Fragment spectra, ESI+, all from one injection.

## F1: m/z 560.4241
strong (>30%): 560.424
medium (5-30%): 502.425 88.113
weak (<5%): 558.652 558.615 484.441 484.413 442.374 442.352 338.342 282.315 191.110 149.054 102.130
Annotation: Fragments with one fitting formula: 88.113 C5H14N+. Tentative formulas, best first: C34H59NO3P+ 0.14. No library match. tR 287 s.

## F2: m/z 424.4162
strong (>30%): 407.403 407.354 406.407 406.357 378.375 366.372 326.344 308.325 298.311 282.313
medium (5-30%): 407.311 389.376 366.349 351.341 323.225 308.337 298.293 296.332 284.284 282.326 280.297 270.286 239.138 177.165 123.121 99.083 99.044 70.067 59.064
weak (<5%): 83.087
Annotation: Best ion formula, uncertain: C27H54NO2+. tR 296 s.

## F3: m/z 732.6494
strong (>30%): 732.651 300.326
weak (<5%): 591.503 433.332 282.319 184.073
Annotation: Tentative formulas, best first: C46H86NO5+ 0.16. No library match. tR 304 s.

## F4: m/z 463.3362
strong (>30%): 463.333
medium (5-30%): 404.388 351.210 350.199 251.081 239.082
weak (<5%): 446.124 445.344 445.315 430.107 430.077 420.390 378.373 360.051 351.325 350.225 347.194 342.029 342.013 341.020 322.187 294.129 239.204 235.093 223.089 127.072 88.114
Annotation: C30H43N2O2+; most likely C30H42N2O2 as [M+H]+. No structure assigned. This scan alone may not settle the call. tR 366 s.
Fragment ions: 239.082: C14H11N2O2+ | 251.081: C15H11N2O2+ | 350.199: C22H26N2O2+• | 463.333: precursor
Ranked candidates for C30H42N2O2 [M+H]+: 1,4-bis(octylamino)anthracene-9,10-dione, CCCCCCCCNc1ccc(NCCCCCCCC)c2c1C(=O)c1ccccc1C2=O, p=0.16 | 1,4-bis(2-ethylhexylamino)anthracene-9,10-dione, CCCCC(CC)CNc1ccc(NCC(CC)CCCC)c2c1C(=O)c1ccccc1C2=O, p=0.16 | none of these, p=0.68

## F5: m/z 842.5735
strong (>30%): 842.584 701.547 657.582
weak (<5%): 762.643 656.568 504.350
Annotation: Best ion formula, uncertain: C47H82NNaO8P+. tR 400 s.
Fragment ions: 701.547: C45H74NaO4+ loss of C2H8NO4P

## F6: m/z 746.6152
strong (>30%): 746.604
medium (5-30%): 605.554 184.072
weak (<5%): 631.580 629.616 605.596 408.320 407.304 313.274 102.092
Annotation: Precursor loses C2H8NO4P to 605.596. Tentative formulas, best first: C41H85N3O6P+ 0.09. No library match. tR 483 s.

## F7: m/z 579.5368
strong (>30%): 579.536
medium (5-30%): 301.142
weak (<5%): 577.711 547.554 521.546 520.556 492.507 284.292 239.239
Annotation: Tentative formulas, best first: C37H71O4+ 0.36. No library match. tR 504 s.

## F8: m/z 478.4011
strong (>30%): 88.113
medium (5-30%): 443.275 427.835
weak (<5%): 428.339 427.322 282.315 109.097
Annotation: Fragments with one fitting formula: 88.113 C5H14N+. Tentative formulas, best first: C28H52N3O3+ 0.16. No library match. tR 506 s.

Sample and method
Organism: Mus musculus
This injection: material: dorsal root ganglia; time: 24 weeks of age; strain: C57BL/6; treatment: high-fat diet plus streptozotocin, diet reversed to control
Dataset: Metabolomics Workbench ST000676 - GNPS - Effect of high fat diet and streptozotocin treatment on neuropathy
